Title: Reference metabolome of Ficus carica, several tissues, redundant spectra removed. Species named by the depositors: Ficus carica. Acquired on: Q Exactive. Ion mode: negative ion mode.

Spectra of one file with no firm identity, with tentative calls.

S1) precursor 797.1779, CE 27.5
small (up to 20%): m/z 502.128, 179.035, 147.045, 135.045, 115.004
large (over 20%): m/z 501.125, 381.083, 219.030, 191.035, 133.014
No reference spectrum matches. Formula: undetermined. Low-mass fragments fit 115.004 C4H3O4-.

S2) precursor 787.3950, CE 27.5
small (up to 20%): m/z 164.986 [C4H5O5S-], 148.992 [C4H5O4S-], 94.981 [CH3O3S-], 79.957, 78.986 [CH3O2S-], 71.014 [C3H3O2-]
large (over 20%): m/z 787.394 [C39H63O14S- (precursor)], 225.008 [C6H9O7S-], 80.965 [HO3S-], 61.988
Best ion formula, uncertain: C39H63O14S-.

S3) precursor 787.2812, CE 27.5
small (up to 20%): m/z 181.051 [C9H9O4-], 161.045 [C6H9O5-], 113.024 [C5H5O3-], 83.014 [C4H3O2-]
large (over 20%): m/z 177.056 [C10H9O3-], 162.032 [C9H6O3-•], 101.024 [C4H5O3-], 73.029 [C3H5O2-], 71.014 [C3H3O2-], 59.014 [C2H3O2-]
Best ion formula, uncertain: C39H47O17-.

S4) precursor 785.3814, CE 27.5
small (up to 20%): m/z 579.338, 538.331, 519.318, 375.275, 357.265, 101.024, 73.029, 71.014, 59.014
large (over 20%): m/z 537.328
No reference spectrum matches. Formula: undetermined. Low-mass fragments fit 101.024 C4H5O3-, 71.014 C3H3O2-, 59.014 C2H3O2-.

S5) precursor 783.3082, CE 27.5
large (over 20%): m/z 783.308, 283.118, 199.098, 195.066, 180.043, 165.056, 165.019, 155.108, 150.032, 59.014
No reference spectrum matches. Formula: undetermined. Low-mass fragments fit 165.019 C8H5O4-, 155.108 C9H15O2-, 59.014 C2H3O2-.

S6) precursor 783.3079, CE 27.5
small (up to 20%): m/z 193.050 [C10H9O4-], 167.035 [C8H7O4-], 121.030 [C7H5O2-], 71.014 [C3H3O2-], 59.014 [C2H3O2-]
large (over 20%): m/z 395.098 [C18H19O10-], 233.045 [C12H9O5-], 201.019, 189.056 [C11H9O3-], 174.032 [C10H6O3-•]
Best ion formula, uncertain: C37H51O18-.

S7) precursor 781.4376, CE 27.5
small (up to 20%): m/z 243.123 [C12H19O5-], 181.123 [C11H17O2-], 163.113 [C11H15O-], 99.009 [C4H3O3-], 59.014 [C2H3O2-]
large (over 20%): m/z 721.416, 461.203 [C21H33O11-], 277.217 [C18H29O2-], 225.113 [C12H17O4-], 207.102 [C12H15O3-]
Best ion formula, uncertain: C41H65O14-.

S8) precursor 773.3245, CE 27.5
small (up to 20%): m/z 583.312 [C30H47O11-], 161.046 [C6H9O5-], 85.030 [C4H5O2-], 83.014 [C4H3O2-]
large (over 20%): m/z 113.025 [C5H5O3-], 101.024 [C4H5O3-], 89.024 [C3H5O3-], 73.029 [C3H5O2-], 71.014 [C3H3O2-], 59.014 [C2H3O2-]
C36H53O18-; most likely C35H52O16 as [M+HCOO]-. No structure assigned. Class: Steroids and steroid derivatives.

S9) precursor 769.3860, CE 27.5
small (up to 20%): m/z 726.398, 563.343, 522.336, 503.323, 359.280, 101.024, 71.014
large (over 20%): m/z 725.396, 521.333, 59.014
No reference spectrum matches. Formula: undetermined. Losses from the precursor: CO2 to 725.396. Low-mass fragments fit 101.024 C4H5O3-, 71.014 C3H3O2-, 59.014 C2H3O2-.

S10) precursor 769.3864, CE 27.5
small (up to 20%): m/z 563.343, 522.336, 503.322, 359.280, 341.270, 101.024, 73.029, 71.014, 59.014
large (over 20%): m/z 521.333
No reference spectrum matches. Formula: undetermined. Low-mass fragments fit 101.024 C4H5O3-, 71.014 C3H3O2-, 59.014 C2H3O2-.

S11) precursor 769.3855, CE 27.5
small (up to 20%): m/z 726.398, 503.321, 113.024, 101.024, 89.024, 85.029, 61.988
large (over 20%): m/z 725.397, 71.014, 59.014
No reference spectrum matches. Formula: undetermined. Losses from the precursor: CO2 to 725.397. Low-mass fragments fit 113.024 C5H5O3-, 101.024 C4H5O3-, 89.024 C3H5O3-, 85.029 C4H5O2-, 71.014 C3H3O2-, 59.014 C2H3O2-.

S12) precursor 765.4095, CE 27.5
small (up to 20%): m/z 164.986 [C4H5O5S-], 152.986 [C3H5O5S-], 148.991 [C4H5O4S-], 79.957, 78.986 [CH3O2S-], 71.014 [C3H3O2-]
large (over 20%): m/z 765.409 [C37H65O14S- (precursor)], 225.007 [C6H9O7S-], 94.981 [CH3O3S-], 80.965 [HO3S-]
Best ion formula, uncertain: C37H65O14S-.

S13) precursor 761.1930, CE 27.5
small (up to 20%): m/z 761.191 [C35H37O19- (precursor)], 511.161 [C27H27O10-]
large (over 20%): m/z 537.139, 523.124, 375.087 [C22H15O6-], 361.072 [C21H13O6-], 349.108 [C21H17O5-], 214.027, 189.019, 163.040 [C9H7O3-]
C35H37O19-; most likely C35H38O19 as [M-H]-. No structure assigned.

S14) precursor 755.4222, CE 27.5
small (up to 20%): m/z 291.196 [C18H27O3-], 253.093 [C9H17O8-], 227.129 [C12H19O4-], 197.118 [C11H17O3-], 165.129 [C11H17O-], 71.014 [C3H3O2-]
large (over 20%): m/z 755.423 [C39H63O14- (precursor)], 309.207 [C18H29O4-], 183.139 [C11H19O2-], 78.919
Best ion formula, uncertain: C39H63O14-.

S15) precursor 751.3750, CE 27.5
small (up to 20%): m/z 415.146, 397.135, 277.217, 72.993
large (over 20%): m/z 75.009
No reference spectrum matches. Tentative formulas, best first: C35H59O17-, score 0.76. Under C35H59O17-: fragment formulas: 397.135 C15H25O12-, 75.009 C2H3O3-, 72.993 C2HO3-.

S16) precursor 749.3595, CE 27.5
small (up to 20%): m/z 544.321, 113.025 [C5H5O3-], 89.025 [C3H5O3-], 85.029 [C4H5O2-], 61.988
large (over 20%): m/z 543.317 [C28H47O10-], 501.306, 101.024 [C4H5O3-], 71.014 [C3H3O2-], 59.014 [C2H3O2-]
Best ion formula, uncertain: C35H57O17-.

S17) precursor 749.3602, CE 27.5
small (up to 20%): m/z 179.056 [C6H11O6-]
large (over 20%): m/z 663.359 [C32H55O14- (C3H2O3 lost)], 645.348, 119.035 [C4H7O4-], 113.024 [C5H5O3-], 101.024 [C4H5O3-], 89.024 [C3H5O3-], 85.029 [C4H5O2-], 71.014 [C3H3O2-], 59.014 [C2H3O2-]
C35H57O17-; most likely C35H58O17 as [M-H]-. No structure assigned.

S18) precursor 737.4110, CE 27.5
small (up to 20%): m/z 241.107, 198.121, 179.108 [C11H15O2-], 71.014 [C3H3O2-], 69.034 [C4H5O-], 61.988, 59.014 [C2H3O2-]
large (over 20%): m/z 737.411 [C39H61O13- (precursor)], 277.217 [C18H29O2-], 197.118 [C11H17O3-]
C39H61O13-; most likely C39H62O13 as [M-H]-. No structure assigned.

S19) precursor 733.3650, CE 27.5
small (up to 20%): m/z 119.035 [C4H7O4-], 85.029 [C4H5O2-], 73.029 [C3H5O2-]
large (over 20%): m/z 647.363, 629.354 [C32H53O12-], 113.024 [C5H5O3-], 101.024 [C4H5O3-], 89.024 [C3H5O3-], 71.014 [C3H3O2-], 59.014 [C2H3O2-]
C35H57O16-; most likely C35H58O16 as [M-H]-. No structure assigned.

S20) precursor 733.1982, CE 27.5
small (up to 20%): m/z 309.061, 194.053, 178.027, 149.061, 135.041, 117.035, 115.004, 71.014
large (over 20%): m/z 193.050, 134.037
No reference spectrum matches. Formula: undetermined. Low-mass fragments fit 115.004 C4H3O4-, 71.014 C3H3O2-.

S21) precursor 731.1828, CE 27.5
small (up to 20%): m/z 731.183 [C34H35O18- (precursor)], 569.130 [C28H25O13-], 481.150 [C26H25O9-], 251.072 [C16H11O3-], 174.032 [C10H6O3-•], 173.061 [C11H9O2-], 171.045 [C11H7O2-], 147.045 [C9H7O2-]
large (over 20%): m/z 345.077 [C21H13O5-], 319.097 [C20H15O4-]
Best ion formula, uncertain: C34H35O18-.

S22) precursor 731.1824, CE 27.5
small (up to 20%): m/z 551.120 [C28H23O12-], 389.066, 363.088 [C21H15O6-], 345.077 [C21H13O5-], 319.098 [C20H15O4-], 130.042 [C9H6O-•]
large (over 20%): m/z 731.183 [C34H35O18- (precursor)], 291.066 [C18H11O4-], 203.035 [C11H7O4-], 159.045 [C10H7O2-]
C34H35O18-; most likely C34H36O18 as [M-H]-. No structure assigned.

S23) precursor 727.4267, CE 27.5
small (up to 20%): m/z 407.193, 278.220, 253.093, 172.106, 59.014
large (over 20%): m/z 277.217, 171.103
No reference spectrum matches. Tentative formulas, best first: C38H63O13-, score 0.82. Under C38H63O13-: peaks explained: 277.217 C18H29O2-, 253.093 C9H17O8-, 171.103 C9H15O3-, 59.014 C2H3O2-.

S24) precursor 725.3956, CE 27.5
small (up to 20%): m/z 683.386 [C32H59O15- (C2H2O lost)], 681.413, 665.377 [C32H57O14- (C2H4O2 lost)], 521.332, 359.280 [C20H39O5-], 101.024 [C4H5O3-], 71.014 [C3H3O2-]
large (over 20%): m/z 725.396 [C34H61O16- (precursor)], 75.009 [C2H3O3-], 59.014 [C2H3O2-]
Best ion formula, uncertain: C34H61O16-.

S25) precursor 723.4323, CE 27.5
small (up to 20%): m/z 253.093 [C9H17O8-], 227.129 [C12H19O4-], 184.142, 165.129 [C11H17O-], 101.025 [C4H5O3-], 71.014 [C3H3O2-], 59.014 [C2H3O2-]
large (over 20%): m/z 723.432 [C39H63O12- (precursor)], 277.217 [C18H29O2-], 183.139 [C11H19O2-]
Best ion formula, uncertain: C39H63O12-.

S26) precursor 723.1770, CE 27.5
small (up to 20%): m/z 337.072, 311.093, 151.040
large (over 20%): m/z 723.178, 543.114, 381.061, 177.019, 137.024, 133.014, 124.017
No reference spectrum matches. Formula: undetermined. Losses from the precursor: C6H12O6 to 543.114. Low-mass fragments fit 151.040 C8H7O3-.

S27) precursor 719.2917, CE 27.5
large (over 20%): m/z 719.291 [C36H47O15- (precursor)], 341.139 [C20H21O5-], 329.139 [C19H21O5-], 326.116 [C19H18O5-•], 314.116 [C18H18O5-•], 269.082 [C16H13O4-], 141.056 [C7H9O3-], 123.045 [C7H7O2-], 97.066 [C6H9O-], 73.029 [C3H5O2-]
Best ion formula, uncertain: C36H47O15-.

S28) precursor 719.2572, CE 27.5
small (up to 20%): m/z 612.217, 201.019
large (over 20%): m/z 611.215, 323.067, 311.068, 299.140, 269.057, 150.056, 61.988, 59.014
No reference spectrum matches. Formula: undetermined. Low-mass fragments fit 59.014 C2H3O2-.

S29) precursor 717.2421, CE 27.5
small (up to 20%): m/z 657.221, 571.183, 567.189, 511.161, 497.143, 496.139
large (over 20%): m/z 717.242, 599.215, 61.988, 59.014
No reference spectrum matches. Tentative formulas, best first: C36H37N4O12-, score 0.14; C37H41N4O7S2-, score 0.09. Losses from the precursor: C2H4O2 to 657.221. Low-mass fragments fit 59.014 C2H3O2-.

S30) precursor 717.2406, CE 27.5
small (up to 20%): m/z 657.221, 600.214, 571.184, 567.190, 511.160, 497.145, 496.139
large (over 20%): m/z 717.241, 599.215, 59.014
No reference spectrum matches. Formula: undetermined. Losses from the precursor: C2H4O2 to 657.221. Low-mass fragments fit 59.014 C2H3O2-.

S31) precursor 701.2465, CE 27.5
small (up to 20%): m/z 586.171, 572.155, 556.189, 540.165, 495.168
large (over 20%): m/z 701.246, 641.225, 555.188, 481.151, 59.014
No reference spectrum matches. Tentative formulas, best first: C34H39F2N4O8S-, score 0.81. The first would be C34H40F2N4O8S as [M-H]-. Under C34H39F2N4O8S-: fragments: 641.225 C32H35F2N4O6S-, 572.155 C32H27FNO6S-, 59.014 C2H3O2-. Losses from the precursor: C2H4O2 to 641.225, C6H10O4 to 555.188.

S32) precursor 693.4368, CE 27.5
small (up to 20%): m/z 409.274, 391.264 [C27H35O2-]
large (over 20%): m/z 59.014 [C2H3O2-]
Best ion formula, uncertain: C42H61O8-.

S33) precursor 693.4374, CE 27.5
small (up to 20%): m/z 409.275 [C27H37O3-], 391.264 [C27H35O2-], 61.988
large (over 20%): m/z 59.014 [C2H3O2-]
Best ion formula, uncertain: C42H61O8-.

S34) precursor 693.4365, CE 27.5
small (up to 20%): m/z 630.215, 409.274, 391.265 [C27H35O2-], 61.988
large (over 20%): m/z 59.014 [C2H3O2-]
Best ion formula, uncertain: C42H61O8-.
